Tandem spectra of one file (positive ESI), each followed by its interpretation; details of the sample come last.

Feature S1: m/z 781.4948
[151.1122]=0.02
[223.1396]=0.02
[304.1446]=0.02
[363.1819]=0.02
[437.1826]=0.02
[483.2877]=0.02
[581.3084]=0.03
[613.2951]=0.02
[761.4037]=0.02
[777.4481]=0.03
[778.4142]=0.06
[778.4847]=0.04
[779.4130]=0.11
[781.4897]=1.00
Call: Fragments with one fitting formula: 151.1122 C10H15O+. No formula scored well. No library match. It comes off at 5.8 min.

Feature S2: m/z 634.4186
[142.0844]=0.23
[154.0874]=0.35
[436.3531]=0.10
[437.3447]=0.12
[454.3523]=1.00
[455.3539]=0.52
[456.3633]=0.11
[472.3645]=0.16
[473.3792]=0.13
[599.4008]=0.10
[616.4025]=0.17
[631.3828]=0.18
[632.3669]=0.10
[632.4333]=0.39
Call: Precursor loses C6H10O5 to 472.3645. No formula scored well. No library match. It comes off at 5.8 min.

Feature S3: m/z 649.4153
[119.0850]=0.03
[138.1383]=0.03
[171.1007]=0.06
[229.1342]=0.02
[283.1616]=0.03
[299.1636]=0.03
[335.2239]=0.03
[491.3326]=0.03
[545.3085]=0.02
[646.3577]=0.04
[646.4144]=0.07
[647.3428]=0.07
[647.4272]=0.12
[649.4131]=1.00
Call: Fragments with one fitting formula: 119.0850 C9H11+. No formula scored well. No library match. It comes off at 5.8 min.

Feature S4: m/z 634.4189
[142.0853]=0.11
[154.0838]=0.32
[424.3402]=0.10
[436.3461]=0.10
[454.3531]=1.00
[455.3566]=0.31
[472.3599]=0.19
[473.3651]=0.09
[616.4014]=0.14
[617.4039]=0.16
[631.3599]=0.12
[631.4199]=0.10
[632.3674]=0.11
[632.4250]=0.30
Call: Precursor loses C6H12O6 to 454.3531. No formula scored well. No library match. It comes off at 5.8 min.

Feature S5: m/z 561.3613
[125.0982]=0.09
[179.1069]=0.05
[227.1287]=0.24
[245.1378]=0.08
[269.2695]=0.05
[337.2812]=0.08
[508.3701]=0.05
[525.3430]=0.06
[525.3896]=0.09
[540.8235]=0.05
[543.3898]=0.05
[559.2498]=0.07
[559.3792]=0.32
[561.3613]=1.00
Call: Best ion formula, uncertain: C27H54NaO10+. This ion alone may not settle the call. It comes off at 5.8 min.

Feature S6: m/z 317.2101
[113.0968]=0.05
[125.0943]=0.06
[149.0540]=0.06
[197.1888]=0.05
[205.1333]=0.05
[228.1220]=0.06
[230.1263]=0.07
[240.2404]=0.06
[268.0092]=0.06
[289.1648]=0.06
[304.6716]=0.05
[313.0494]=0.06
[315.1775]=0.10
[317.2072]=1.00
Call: Best ion formula, uncertain: C18H30NaO3+. A better scan would help confirm this. It comes off at 5.8 min.

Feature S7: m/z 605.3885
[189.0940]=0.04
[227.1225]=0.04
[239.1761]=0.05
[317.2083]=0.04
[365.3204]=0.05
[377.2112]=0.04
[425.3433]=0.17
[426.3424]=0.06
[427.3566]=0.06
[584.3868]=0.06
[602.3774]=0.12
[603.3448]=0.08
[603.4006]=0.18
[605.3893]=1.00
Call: Best ion formula, uncertain: C29H58NaO11+. This ion alone may not settle the call. It comes off at 5.8 min.

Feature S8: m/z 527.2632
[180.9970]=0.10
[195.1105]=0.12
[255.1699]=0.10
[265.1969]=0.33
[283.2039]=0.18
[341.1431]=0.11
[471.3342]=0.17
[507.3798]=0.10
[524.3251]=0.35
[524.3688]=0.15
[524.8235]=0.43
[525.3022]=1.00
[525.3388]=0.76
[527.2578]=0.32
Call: No formula scored well. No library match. It comes off at 5.9 min.

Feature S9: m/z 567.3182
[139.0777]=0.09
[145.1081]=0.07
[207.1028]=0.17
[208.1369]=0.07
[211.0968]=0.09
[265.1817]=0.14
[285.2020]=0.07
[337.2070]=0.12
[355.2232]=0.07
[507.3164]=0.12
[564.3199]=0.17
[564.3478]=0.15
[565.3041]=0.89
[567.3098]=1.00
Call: Fragments with one fitting formula: 145.1081 C5H13N4O+. No formula scored well. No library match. It comes off at 5.9 min.

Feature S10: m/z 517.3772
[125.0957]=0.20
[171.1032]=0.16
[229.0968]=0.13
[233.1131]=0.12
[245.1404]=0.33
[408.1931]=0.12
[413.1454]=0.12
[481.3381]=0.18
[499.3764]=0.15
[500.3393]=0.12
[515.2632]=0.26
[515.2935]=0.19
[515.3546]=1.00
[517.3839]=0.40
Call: Fragments with one fitting formula: 125.0957 C8H13O+. No formula scored well. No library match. It comes off at 6.0 min.

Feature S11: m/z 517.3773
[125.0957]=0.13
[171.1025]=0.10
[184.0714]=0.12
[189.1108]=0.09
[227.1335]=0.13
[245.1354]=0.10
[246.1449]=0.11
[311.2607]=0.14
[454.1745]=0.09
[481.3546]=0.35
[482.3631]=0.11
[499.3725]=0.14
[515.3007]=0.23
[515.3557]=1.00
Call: Precursor loses 2 H2O to 481.3546. Fragments with one fitting formula: 125.0957 C8H13O+. No formula scored well. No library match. It comes off at 6.0 min.

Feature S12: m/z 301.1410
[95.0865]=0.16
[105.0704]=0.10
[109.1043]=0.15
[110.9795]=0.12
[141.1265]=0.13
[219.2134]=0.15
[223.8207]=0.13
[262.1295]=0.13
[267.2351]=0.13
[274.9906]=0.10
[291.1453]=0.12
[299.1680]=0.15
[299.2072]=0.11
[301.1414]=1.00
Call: Best ion formula, uncertain: C16H22NaO4+. It comes off at 6.0 min.

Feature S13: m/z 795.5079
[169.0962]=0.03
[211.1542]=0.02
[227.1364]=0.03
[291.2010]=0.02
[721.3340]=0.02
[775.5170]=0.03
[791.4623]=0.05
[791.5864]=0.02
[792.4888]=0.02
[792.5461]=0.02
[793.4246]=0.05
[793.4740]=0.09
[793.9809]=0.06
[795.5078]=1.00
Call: Best ion formula, uncertain: C38H76NaO15+. This ion alone may not settle the call. It comes off at 6.0 min.

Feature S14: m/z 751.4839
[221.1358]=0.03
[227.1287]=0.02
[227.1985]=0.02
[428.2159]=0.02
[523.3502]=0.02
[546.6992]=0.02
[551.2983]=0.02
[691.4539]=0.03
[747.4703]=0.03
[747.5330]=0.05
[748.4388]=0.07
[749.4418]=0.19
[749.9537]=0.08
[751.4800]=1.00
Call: Best ion formula, uncertain: C36H72NaO14+. A better scan would help confirm this. It comes off at 6.0 min.

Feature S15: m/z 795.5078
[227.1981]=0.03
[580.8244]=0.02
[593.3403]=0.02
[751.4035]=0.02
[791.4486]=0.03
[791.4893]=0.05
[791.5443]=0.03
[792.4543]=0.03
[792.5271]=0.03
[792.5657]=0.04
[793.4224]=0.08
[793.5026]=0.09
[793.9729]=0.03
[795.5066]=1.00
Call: Best ion formula, uncertain: C38H76NaO15+. This ion alone may not settle the call. It comes off at 6.0 min.

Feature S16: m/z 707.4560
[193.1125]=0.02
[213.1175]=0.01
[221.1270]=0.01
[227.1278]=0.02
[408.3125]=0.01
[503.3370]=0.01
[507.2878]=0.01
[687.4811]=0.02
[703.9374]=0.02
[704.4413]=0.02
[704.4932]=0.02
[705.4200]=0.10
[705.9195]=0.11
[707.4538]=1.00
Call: Best ion formula, uncertain: C34H68NaO13+. A better scan would help confirm this. It comes off at 6.1 min.

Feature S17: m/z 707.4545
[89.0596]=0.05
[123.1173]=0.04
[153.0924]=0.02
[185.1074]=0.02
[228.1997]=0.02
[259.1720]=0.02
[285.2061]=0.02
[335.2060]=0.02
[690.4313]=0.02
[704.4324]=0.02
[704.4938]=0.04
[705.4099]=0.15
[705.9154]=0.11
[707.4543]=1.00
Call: Best ion formula, uncertain: C34H68NaO13+. A better scan would help confirm this. It comes off at 6.1 min.

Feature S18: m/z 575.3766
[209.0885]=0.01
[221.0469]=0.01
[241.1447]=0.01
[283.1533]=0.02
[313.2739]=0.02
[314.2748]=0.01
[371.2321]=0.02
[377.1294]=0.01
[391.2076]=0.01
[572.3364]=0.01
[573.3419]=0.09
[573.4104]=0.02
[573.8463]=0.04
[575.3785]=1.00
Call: Best ion formula, uncertain: C28H56NaO10+. A better scan would help confirm this. It comes off at 6.1 min.

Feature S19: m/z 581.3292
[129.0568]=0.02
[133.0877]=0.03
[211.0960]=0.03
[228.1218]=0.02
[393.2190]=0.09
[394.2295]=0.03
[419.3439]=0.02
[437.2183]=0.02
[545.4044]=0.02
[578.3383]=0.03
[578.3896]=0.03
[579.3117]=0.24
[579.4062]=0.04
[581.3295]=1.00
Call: The ion is C29H50NaO10+. A better scan would help confirm this. It comes off at 6.1 min.

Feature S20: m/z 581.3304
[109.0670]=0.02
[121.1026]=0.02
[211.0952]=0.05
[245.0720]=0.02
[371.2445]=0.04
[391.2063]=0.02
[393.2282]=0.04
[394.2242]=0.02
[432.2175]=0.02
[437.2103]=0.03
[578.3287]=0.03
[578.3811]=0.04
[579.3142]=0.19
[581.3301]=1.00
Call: The ion is C29H50NaO10+. A better scan would help confirm this. It comes off at 6.1 min.

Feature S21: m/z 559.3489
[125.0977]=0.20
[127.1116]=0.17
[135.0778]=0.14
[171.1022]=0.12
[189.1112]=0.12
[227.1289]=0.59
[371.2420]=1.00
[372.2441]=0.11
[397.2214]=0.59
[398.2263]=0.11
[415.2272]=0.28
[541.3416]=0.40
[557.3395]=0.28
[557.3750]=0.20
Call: Best ion formula, uncertain: C29H51O10+. A better scan would help confirm this. It comes off at 6.2 min.

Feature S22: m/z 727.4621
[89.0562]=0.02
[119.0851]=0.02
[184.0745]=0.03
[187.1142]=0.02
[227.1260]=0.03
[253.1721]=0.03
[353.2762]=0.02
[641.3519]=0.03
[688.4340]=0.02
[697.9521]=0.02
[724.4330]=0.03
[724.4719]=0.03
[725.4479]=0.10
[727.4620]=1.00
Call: Best ion formula, uncertain: C39H67O12+. A better scan would help confirm this. It comes off at 6.2 min.

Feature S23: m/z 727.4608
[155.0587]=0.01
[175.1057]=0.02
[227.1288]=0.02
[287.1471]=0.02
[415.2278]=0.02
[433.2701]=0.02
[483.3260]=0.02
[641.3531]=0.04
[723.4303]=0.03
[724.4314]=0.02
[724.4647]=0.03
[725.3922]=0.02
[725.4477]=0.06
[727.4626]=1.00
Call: Best ion formula, uncertain: C39H67O12+. A better scan would help confirm this. It comes off at 6.2 min.

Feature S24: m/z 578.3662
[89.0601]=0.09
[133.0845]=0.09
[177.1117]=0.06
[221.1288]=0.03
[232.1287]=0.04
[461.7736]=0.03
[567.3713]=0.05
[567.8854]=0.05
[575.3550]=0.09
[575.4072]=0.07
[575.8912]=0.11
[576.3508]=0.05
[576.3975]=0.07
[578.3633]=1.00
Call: Fragments with one fitting formula: 89.0601 C4H9O2+. No formula scored well. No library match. It comes off at 6.3 min.

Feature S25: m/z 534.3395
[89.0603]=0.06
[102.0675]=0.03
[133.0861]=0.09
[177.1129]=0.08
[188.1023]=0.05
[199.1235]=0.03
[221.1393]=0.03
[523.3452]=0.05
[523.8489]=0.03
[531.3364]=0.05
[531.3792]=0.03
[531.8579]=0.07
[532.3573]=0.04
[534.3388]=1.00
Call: Fragments with one fitting formula: 133.0861 C6H13O3+, 89.0603 C4H9O2+. No formula scored well. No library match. It comes off at 6.3 min.

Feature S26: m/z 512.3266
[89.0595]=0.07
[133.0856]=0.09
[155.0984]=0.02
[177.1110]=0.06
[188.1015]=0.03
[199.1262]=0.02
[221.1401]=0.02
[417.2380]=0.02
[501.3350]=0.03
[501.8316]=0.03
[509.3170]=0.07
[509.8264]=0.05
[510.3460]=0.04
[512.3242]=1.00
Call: Fragments with one fitting formula: 133.0856 C6H13O3+, 89.0595 C4H9O2+. No formula scored well. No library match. It comes off at 6.3 min.

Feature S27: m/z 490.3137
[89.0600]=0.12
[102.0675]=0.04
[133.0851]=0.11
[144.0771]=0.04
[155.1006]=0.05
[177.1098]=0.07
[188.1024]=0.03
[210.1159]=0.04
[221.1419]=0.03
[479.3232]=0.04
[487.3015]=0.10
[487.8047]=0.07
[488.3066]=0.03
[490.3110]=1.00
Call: Fragments with one fitting formula: 89.0600 C4H9O2+. No formula scored well. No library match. It comes off at 6.3 min.

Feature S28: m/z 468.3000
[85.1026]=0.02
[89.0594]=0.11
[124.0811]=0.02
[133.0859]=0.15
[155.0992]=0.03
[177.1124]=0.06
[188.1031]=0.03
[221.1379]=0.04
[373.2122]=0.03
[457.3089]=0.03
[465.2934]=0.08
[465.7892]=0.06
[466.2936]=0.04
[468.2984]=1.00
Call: Fragments with one fitting formula: 133.0859 C6H13O3+, 89.0594 C4H9O2+. No formula scored well. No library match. It comes off at 6.3 min.

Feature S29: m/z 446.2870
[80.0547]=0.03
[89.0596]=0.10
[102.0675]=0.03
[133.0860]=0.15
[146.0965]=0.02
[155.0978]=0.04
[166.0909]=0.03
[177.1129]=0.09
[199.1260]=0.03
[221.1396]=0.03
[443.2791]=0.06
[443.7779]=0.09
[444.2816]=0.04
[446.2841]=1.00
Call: Fragments with one fitting formula: 146.0965 C10H12N+, 133.0860 C6H13O3+, 89.0596 C4H9O2+. No formula scored well. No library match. It comes off at 6.3 min.
